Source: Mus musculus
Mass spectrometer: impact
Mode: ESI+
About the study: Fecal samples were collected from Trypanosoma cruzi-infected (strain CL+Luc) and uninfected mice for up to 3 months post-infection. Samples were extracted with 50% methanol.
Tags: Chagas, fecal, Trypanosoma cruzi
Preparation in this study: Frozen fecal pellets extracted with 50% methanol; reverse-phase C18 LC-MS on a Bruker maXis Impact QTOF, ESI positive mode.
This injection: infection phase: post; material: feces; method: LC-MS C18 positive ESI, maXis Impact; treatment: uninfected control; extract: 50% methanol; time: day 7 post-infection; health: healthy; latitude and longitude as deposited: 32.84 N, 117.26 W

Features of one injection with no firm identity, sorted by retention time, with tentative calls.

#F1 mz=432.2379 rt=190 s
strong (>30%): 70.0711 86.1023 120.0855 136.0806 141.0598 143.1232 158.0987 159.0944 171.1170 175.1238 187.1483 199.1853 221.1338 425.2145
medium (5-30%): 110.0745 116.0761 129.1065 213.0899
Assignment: No formula scored well. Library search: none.

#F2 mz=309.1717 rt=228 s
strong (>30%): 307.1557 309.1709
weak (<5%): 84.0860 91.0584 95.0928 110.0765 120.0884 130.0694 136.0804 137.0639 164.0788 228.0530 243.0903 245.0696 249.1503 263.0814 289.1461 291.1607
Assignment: Precursor loses H2O to 291.1607. Ranked ion formulas (unconfirmed): C17H25O5+ (score 0.39, explains 31%). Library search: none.

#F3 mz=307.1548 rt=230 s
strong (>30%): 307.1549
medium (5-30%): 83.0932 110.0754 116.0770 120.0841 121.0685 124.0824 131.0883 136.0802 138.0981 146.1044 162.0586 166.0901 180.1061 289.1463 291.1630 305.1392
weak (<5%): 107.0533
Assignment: Ion formula probably C15H24NaO5+. This spectrum alone may not be enough to confirm it.

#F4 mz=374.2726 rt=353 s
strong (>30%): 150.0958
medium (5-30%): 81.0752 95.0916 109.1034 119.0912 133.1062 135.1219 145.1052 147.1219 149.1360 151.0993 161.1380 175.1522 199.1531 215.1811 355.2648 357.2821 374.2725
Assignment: Ranked ion formulas (unconfirmed): C20H40NO3S+ (score 0.22, explains 58%). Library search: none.
